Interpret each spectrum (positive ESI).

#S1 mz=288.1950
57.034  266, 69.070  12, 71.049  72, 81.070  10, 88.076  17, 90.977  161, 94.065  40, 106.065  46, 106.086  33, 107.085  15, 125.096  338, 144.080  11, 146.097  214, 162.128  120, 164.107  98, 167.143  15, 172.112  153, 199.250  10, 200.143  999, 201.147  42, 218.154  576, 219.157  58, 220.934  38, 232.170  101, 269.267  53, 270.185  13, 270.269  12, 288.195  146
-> Best ion formula, uncertain: C18H26NO2+. A better scan would help confirm this. Eluted at 5.6 min.
Assigned peaks: 288.195 C18H26NO2+ precursor | 232.170 C15H22NO+ | 218.154 C14H20NO+ | 200.143 C14H18N+ | 172.112 C12H14N+ | 164.107 C10H14NO+ | 162.128 C11H16N+ | 146.097 C10H12N+ | 125.096 C8H13O+ | 106.065 C7H8N+ | 94.065 C6H8N+ | 71.049 C4H7O+ | 57.034 C3H5O+

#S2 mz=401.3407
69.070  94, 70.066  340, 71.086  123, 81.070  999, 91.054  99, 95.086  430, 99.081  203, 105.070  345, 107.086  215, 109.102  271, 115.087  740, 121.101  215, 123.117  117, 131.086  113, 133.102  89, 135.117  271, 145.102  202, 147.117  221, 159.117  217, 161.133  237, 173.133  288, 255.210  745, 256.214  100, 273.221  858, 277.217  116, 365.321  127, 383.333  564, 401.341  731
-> Precursor loses 2 H2O to 365.321. By mass alone: 173.133 C13H17+, 161.133 C12H17+, 159.117 C12H15+, 147.117 C11H15+, 145.102 C11H13+, 135.117 C10H15+, 133.102 C10H13+, 131.086 C10H11+, 123.117 C9H15+, 121.101 C9H13+, 115.087 C5H11N2O+, 109.102 C8H13+, 107.086 C8H11+, 105.070 C8H9+, 99.081 C6H11O+, 95.086 C7H11+, 91.054 C7H7+, 81.070 C6H9+, 71.086 C5H11+, 70.066 C4H8N+, 69.070 C5H9+. Eluted at 5.7 min.

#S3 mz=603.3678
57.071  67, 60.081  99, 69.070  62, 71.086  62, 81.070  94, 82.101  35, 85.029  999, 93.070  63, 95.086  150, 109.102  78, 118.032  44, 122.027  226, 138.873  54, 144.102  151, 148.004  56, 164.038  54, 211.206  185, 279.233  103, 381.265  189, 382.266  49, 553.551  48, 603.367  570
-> By mass alone: 144.102 C7H14NO2+, 109.102 C8H13+, 95.086 C7H11+, 93.070 C7H9+, 85.029 C4H5O2+, 81.070 C6H9+, 71.086 C5H11+, 69.070 C5H9+, 60.081 C3H10N+, 57.071 C4H9+. Formula candidates: C30H55N2O8S+ (93% of fragment height). Eluted at 5.9 min.

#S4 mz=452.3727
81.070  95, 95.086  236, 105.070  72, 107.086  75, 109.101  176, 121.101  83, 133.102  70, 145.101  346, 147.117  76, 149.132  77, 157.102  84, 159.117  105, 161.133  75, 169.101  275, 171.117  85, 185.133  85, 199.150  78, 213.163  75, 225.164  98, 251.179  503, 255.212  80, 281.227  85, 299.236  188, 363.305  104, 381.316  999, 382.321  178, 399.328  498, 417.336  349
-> Ion C27H50NO4+, likely [M+NH4]+ of C27H46O4; structure open. Likely class: Steroids and steroid derivatives. Eluted at 5.6 min.
Structure candidates for C27H46O4 [M+NH4]+, most likely first: CC(CO)CCCC(C)C1CCC2C3C(O)C=C4CC(O)CCC4(C)C3CC(O)C12C, p=0.08 | 5-Cholestene-3beta,7alpha,12alpha,25-tetrol, CC(CCCC(C)(C)O)C1CCC2C3C(O)C=C4CC(O)CCC4(C)C3CC(O)C12C, p=0.05 | other, p=0.87
Assigned peaks: 417.336 C27H45O3+ | 399.328 C27H43O2+ | 381.316 C27H41O+ | 363.305 C27H39+ | 225.164 C17H21+ | 213.163 C16H21+ | 185.133 C14H17+ | 171.117 C13H15+ | 169.101 C13H13+ | 161.133 C12H17+ | 159.117 C12H15+ | 157.102 C12H13+ | 149.132 C11H17+ | 147.117 C11H15+ | 145.101 C11H13+ | 133.102 C10H13+ | 121.101 C9H13+ | 109.101 C8H13+ | 107.086 C8H11+ | 105.070 C8H9+ | 95.086 C7H11+ | 81.070 C6H9+

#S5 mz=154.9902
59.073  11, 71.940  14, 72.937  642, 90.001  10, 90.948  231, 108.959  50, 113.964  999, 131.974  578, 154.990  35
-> Likely inorganic or metal-containing ion. Eluted at 5.8 min.

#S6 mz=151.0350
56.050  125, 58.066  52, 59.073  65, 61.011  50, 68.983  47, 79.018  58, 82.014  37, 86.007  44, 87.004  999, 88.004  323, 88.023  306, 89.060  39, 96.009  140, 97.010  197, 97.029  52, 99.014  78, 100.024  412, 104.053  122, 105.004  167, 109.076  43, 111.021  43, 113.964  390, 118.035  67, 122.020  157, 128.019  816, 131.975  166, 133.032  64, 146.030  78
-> Probably not a sample metabolite as such: magnesium adduct ion, MgC5H7N2O2+. Eluted at 5.6 min.

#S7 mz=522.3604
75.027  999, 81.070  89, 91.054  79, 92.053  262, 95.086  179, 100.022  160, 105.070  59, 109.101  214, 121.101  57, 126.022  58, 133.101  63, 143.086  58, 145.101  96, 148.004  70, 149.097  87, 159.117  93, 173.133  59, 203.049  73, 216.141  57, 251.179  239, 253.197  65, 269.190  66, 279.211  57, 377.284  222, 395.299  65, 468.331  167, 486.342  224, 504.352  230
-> Best ion formula, uncertain: C30H52NO4S+. Eluted at 5.6 min.
Assigned peaks: 504.352 C30H50NO3S+ | 486.342 C30H48NO2S+ | 468.331 C30H46NOS+ | 395.299 C24H43O2S+ | 377.284 C27H37O+ | 279.211 C21H27+ | 269.190 C19H25O+ | 253.197 C19H25+ | 251.179 C19H23+ | 216.141 C11H22NOS+ | 173.133 C13H17+ | 159.117 C12H15+ | 149.097 C10H13O+ | 145.101 C11H13+ | 143.086 C11H11+ | 133.101 C10H13+ | 126.022 C2H8NO3S+ | 121.101 C9H13+ | 109.101 C8H13+ | 105.070 C8H9+ | 100.022 C4H6NS+ | 95.086 C7H11+ | 92.053 C3H10NS+ | 91.054 C7H7+ | 81.070 C6H9+ | 75.027 C3H7S+

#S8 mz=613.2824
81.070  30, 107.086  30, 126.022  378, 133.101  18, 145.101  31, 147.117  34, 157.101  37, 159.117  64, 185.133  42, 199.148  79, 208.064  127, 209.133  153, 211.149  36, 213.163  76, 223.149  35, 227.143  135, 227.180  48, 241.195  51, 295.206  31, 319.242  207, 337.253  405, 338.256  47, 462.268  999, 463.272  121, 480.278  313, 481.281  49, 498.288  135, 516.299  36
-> Ion formula C26H49N2O10S2+; adduct and structure open. Likely class: Steroids and steroid derivatives. Eluted at 5.9 min.
Assigned peaks: 480.278 C22H42NO10+ | 241.195 C18H25+ | 227.180 C17H23+ | 227.143 C16H19O+ | 213.163 C16H21+ | 208.064 C7H14NO4S+ | 199.148 C15H19+ | 185.133 C14H17+ | 159.117 C12H15+ | 126.022 C2H8NO3S+

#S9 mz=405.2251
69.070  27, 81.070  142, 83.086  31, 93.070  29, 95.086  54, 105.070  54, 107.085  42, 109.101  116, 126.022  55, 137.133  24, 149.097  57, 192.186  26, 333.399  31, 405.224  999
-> Ion C21H34NaO6+, likely [M+Na]+ of C21H34O6; structure open. Another ion of the same compound would help confirm this. Eluted at 5.7 min.
Assigned peaks: 405.224 C21H34NaO6+ precursor | 149.097 C10H13O+ | 137.133 C10H17+ | 109.101 C8H13+ | 107.085 C8H11+ | 105.070 C8H9+ | 95.086 C7H11+ | 93.070 C7H9+ | 83.086 C6H11+ | 81.070 C6H9+ | 69.070 C5H9+

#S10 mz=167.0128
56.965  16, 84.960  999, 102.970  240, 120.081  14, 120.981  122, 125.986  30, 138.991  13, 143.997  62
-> Likely inorganic or metal-containing ion. Eluted at 5.6 min.

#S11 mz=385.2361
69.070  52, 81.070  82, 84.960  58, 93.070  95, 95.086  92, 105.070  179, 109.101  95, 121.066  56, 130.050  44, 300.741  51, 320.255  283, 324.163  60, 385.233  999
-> Best ion formula, uncertain: C22H34NaO4+. A better scan would help confirm this. Eluted at 5.9 min.
Assigned peaks: 385.233 C22H34NaO4+ precursor | 121.066 C8H9O+ | 109.101 C8H13+ | 105.070 C8H9+ | 95.086 C7H11+ | 93.070 C7H9+ | 81.070 C6H9+ | 69.070 C5H9+

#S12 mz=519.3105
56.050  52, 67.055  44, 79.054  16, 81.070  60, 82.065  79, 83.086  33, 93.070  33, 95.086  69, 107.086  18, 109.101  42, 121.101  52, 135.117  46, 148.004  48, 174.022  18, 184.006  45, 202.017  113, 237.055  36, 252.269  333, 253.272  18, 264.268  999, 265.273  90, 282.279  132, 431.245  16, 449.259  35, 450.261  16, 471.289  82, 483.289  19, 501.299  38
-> Best ion formula, uncertain: C25H47N2O7S+. Eluted at 5.7 min.
Assigned peaks: 471.289 C24H43N2O5S+ | 282.279 C18H36NO+ | 264.268 C18H34N+ | 252.269 C17H34N+ | 202.017 C7H8NO4S+ | 184.006 C7H6NO3S+ | 135.117 C10H15+ | 121.101 C9H13+ | 109.101 C8H13+ | 95.086 C7H11+ | 82.065 C5H8N+ | 81.070 C6H9+ | 67.055 C5H7+ | 56.050 C3H6N+

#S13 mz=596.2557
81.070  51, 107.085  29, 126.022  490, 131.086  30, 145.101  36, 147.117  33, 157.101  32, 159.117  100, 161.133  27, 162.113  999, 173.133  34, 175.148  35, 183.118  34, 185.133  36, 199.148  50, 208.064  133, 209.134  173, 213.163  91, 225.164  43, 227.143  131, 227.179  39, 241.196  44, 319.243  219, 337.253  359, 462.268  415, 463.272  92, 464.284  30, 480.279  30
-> Ion C26H46NO10S2+, likely [M+H]+ of C26H45NO10S2; structure open. Likely class: Steroids and steroid derivatives. Eluted at 5.7 min.
Structure candidates for C26H45NO10S2 [M+H]+, most likely first: 3-Sulfocholyltaurine, CC(CCC(=O)NCCS(=O)(=O)O)C1CCC2C3C(O)CC4CC(OS(=O)(=O)O)CCC4(C)C3CC(O)C12C, p=0.27 | CC(CCC(=O)NCCS(=O)(=O)O)C1CCC2C3C(OS(=O)(=O)O)CC4CC(O)CCC4(C)C3CC(O)C12C, p=0.03 | other, p=0.70
Assigned peaks: 462.268 C22H40NO9+ | 337.253 C24H33O+ | 319.243 C24H31+ | 241.196 C18H25+ | 227.143 C16H19O+ | 225.164 C17H21+ | 213.163 C16H21+ | 208.064 C7H14NO4S+ | 199.148 C15H19+ | 162.113 C7H16NO3+ | 159.117 C12H15+ | 126.022 C2H8NO3S+ | 81.070 C6H9+

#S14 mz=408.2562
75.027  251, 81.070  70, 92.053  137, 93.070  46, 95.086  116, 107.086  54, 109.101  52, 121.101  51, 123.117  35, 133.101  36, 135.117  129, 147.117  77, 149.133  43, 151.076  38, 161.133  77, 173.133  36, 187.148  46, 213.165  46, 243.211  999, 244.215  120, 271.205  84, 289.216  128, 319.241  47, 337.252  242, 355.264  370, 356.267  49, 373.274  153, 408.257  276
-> Best ion formula, uncertain: C23H38NO3S+. Eluted at 5.7 min.
Structure candidates for C23H37NO3S [M+H]+, most likely first: CSCCNC(=O)C1CC23CCC4C(C)(C(=O)O)CCCC4(C)C2CCC1C3 (in silico), p=0.11 | other, p=0.89
Assigned peaks: 408.257 C23H38NO3S+ precursor | 289.216 C19H29O2+ | 271.205 C19H27O+ | 243.211 C18H27+ | 213.165 C16H21+ | 187.148 C14H19+ | 161.133 C12H17+ | 149.133 C11H17+ | 147.117 C11H15+ | 135.117 C10H15+ | 121.101 C9H13+ | 109.101 C8H13+ | 107.086 C8H11+ | 95.086 C7H11+ | 93.070 C7H9+ | 92.053 C3H10NS+ | 81.070 C6H9+ | 75.027 C3H7S+

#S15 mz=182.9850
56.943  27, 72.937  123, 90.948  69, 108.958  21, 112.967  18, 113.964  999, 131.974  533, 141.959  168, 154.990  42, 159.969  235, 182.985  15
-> Likely inorganic or metal-containing ion. Eluted at 5.8 min.

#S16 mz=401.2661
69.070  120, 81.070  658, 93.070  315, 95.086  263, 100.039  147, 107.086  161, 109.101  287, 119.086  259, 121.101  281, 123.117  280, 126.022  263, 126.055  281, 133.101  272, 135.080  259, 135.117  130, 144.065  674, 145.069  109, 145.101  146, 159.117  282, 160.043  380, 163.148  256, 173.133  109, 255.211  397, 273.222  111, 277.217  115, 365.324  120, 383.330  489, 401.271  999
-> By mass alone: 173.133 C13H17+, 163.148 C12H19+, 159.117 C12H15+, 145.101 C11H13+, 144.065 C6H10NO3+, 135.117 C10H15+, 133.101 C10H13+, 126.055 C6H8NO2+, 123.117 C9H15+, 121.101 C9H13+, 119.086 C9H11+, 109.101 C8H13+, 107.086 C8H11+, 100.039 C4H6NO2+, 95.086 C7H11+, 93.070 C7H9+, 81.070 C6H9+, 69.070 C5H9+. Eluted at 5.6 min.

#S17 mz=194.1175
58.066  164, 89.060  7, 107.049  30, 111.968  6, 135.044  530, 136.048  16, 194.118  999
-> [M]+ of C11H16NO2; best candidate, uncertain: (4-carboxyphenyl)methyl-trimethylazanium, C[N+](C)(C)Cc1ccc(C(=O)O)cc1. Eluted at 5.8 min.
Structure candidates for C11H16NO2 [M]+, most likely first: (4-carboxyphenyl)methyl-trimethylazanium, C[N+](C)(C)Cc1ccc(C(=O)O)cc1, p=0.58 | (3-carboxyphenyl)methyl-trimethylazanium, C[N+](C)(C)Cc1cccc(C(=O)O)c1, p=0.06 | other, p=0.36
Assigned peaks: 194.118 C11H16NO2+ precursor | 135.044 C8H7O2+ | 107.049 C7H7O+ | 58.066 C3H8N+

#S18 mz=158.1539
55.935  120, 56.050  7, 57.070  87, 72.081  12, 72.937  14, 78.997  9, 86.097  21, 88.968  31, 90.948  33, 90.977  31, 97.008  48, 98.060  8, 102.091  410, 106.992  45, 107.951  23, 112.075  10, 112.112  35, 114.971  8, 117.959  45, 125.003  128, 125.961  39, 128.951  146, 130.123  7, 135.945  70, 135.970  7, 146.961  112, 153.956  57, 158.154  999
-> Ion C9H20NO+, likely [M+H]+ of C9H19NO; structure open. Eluted at 5.6 min.

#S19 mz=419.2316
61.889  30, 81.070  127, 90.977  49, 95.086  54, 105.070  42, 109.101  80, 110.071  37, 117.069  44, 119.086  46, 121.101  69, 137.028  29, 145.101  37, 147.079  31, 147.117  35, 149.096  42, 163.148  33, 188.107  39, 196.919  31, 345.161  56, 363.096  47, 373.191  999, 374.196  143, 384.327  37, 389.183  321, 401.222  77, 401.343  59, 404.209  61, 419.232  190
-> Precursor loses C2H6O to 373.191. By mass alone: 121.101 C9H13+, 109.101 C8H13+, 95.086 C7H11+, 81.070 C6H9+. Eluted at 5.9 min.
